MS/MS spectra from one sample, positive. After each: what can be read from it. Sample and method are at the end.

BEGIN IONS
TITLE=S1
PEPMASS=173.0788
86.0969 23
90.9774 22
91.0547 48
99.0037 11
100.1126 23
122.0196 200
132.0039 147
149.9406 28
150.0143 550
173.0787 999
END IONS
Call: The ion is C6H14NaO4+. This ion alone may not settle the call. Eluted at 1590 s.

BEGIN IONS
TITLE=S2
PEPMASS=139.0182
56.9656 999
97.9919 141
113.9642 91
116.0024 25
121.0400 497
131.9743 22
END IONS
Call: Reads as calcium adduct ion (CaC4H7N2O+). Estimated probability 0.92. Eluted at 1573 s.

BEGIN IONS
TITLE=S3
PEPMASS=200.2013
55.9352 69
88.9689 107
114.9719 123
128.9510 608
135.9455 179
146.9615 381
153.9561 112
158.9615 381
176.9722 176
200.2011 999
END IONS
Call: Tentative composition C12H26NO+. Some main peaks are unassigned, so the spectrum may be mixed. Eluted at 1589 s.

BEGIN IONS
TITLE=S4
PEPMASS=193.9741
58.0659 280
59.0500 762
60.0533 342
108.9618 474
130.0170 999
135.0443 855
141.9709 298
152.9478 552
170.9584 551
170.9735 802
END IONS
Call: No confident formula. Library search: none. Eluted at 1582 s.

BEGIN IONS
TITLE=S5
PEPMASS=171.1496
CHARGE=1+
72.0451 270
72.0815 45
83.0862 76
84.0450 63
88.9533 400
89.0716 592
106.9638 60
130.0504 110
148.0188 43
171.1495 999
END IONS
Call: Tentatively 3-Cyclohexyl-1,1-dimethylurea, CN(C)C(=O)NC1CCCCC1 (C9H18N2O, [M+H]+). Estimated probability 0.52. Eluted at 1585 s.
Peak assignments: 171.1495 precursor; 89.0716 C3H9N2O+ (loss of C6H10); 84.0450 C4H6NO+ (loss of C5H13N); 83.0862 C6H11+ (loss of C3H8N2O); 72.0815 C4H10N+ (loss of C5H9NO); 72.0451 C3H6NO+ (loss of C6H13N)
Structure candidates for C9H18N2O [M+H]+, most likely first: 3-Cyclohexyl-1,1-dimethylurea, CN(C)C(=O)NC1CCCCC1 (0.52); none of these (0.48)

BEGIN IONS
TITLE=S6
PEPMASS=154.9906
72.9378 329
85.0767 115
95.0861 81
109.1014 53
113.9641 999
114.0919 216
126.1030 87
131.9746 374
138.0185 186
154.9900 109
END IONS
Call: Reads as iron adduct ion (FeC4H7N2O+). Estimated probability 0.96. Eluted at 1575 s.

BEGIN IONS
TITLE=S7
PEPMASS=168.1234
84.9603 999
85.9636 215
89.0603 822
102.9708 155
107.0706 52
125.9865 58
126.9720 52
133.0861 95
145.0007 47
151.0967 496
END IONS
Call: C6H18NO4+; most likely C6H14O4 as [M+NH4]+. No structure assigned. Some main peaks are unassigned, so the spectrum may be mixed. Eluted at 1563 s.

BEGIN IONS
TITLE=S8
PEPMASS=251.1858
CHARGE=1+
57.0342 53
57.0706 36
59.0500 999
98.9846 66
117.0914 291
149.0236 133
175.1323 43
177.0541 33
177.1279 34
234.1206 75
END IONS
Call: [M+H]+ of C12H26O5; a weak lead is Tetrapropylene glycol, CC(O)COC(C)COC(C)COC(C)CO or something close to it. Estimated probability 0.52. Eluted at 1590 s.
Peak assignments: 175.1323 C9H19O3+ (loss of C3H8O2); 117.0914 C6H13O2+; 59.0500 C3H7O+; 57.0342 C3H5O+
Structure candidates for C12H26O5 [M+H]+, most likely first: Tetrapropylene glycol, CC(O)COC(C)COC(C)COC(C)CO (0.47); CC(O)COCC(C)OC(C)COCC(C)O (0.07); 1-[2-[2-(2-hydroxypropoxy)propoxy]propoxy]propan-2-ol, CC(O)COCC(C)OCC(C)OCC(C)O (0.06); 3-[3-[3-(3-hydroxypropoxy)propoxy]propoxy]propan-1-ol, OCCCOCCCOCCCOCCCO (0.04); none of these (0.36)

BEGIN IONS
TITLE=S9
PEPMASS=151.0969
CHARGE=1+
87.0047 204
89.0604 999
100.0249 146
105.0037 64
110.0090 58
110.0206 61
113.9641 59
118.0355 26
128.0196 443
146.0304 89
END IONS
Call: Likely Triethylene glycol, OCCOCCOCCO (C6H14O4, [M+H]+). Estimated probability 0.79. Eluted at 1573 s.
Peak assignments: 89.0604 C4H9O2+ (piece *CCOCCO)
Structure candidates for C6H14O4 [M+H]+, most likely first: Triethylene glycol, OCCOCCOCCO (0.79); none of these (0.21)

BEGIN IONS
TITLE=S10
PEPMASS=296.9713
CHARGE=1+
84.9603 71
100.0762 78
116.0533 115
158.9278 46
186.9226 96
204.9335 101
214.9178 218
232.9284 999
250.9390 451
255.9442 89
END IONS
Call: Likely inorganic or metal-containing ion. Estimated probability 0.80. Eluted at 1591 s.

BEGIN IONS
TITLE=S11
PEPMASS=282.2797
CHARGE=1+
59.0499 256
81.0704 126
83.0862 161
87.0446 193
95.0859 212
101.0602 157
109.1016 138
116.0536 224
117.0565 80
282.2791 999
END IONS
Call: Tentative composition C18H36NO+. Estimated probability 0.76. Eluted at 1566 s.
Peak assignments: 282.2791 precursor; 109.1016 C8H13+; 95.0859 C7H11+; 83.0862 C6H11+; 81.0704 C6H9+; 59.0499 C3H7O+

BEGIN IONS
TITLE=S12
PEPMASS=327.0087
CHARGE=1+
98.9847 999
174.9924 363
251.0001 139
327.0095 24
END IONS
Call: Tentative composition C9H19Cl3O4P+. Eluted at 1583 s.

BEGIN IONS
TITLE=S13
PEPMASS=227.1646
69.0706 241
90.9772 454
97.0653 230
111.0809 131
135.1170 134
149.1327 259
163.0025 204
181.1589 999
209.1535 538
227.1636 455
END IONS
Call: C13H23O3+; most likely C13H22O3 as [M+H]+. No structure assigned. Estimated probability 0.70. Eluted at 1598 s.
Peak assignments: 227.1636 precursor; 209.1535 C13H21O2+ (loss of H2O); 181.1589 C12H21O+ (loss of CH2O2); 149.1327 C11H17+ (loss of C2H6O3); 135.1170 C10H15+ (loss of C3H8O3); 111.0809 C7H11O+; 97.0653 C6H9O+; 69.0706 C5H9+

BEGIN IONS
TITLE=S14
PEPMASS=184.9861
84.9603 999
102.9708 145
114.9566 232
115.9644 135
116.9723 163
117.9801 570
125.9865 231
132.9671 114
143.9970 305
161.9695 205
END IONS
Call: Likely inorganic or metal-containing ion. Estimated probability 0.80. Eluted at 1592 s.

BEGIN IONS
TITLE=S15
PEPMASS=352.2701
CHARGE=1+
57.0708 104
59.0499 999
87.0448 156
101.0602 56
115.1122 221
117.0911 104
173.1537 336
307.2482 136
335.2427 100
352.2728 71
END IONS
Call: C17H38NO6+; most likely C17H34O6 as [M+NH4]+. No structure assigned. Estimated probability 0.84. Eluted at 1593 s.
Peak assignments: 352.2728 precursor; 335.2427 C17H35O6+ (loss of NH3); 307.2482 C16H35O5+ (loss of CH3NO); 173.1537 C10H21O2+; 117.0911 C6H13O2+; 115.1122 C7H15O+; 101.0602 C5H9O2+; 87.0448 C4H7O2+; 59.0499 C3H7O+; 57.0708 C4H9+

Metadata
Species: Piper methysticum
Acquired on: Q Exactive
Strain: Honokane
Material: stem
Project: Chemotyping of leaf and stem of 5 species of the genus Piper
